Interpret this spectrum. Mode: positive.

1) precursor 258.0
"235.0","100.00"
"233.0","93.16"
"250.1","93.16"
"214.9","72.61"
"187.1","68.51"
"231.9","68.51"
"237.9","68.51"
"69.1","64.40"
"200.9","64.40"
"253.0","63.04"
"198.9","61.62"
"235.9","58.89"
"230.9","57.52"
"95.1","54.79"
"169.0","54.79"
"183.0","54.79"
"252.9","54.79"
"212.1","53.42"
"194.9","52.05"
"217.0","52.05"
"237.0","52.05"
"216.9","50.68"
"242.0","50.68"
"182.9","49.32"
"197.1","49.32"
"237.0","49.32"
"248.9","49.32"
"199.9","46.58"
Reads as inorganic or metal-containing ion. Eluted at 26.8 min.

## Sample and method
Species: Mus musculus
Instrument: maXis
Sample metadata: material: brain
Title: Autism MIA mouse model 20140808
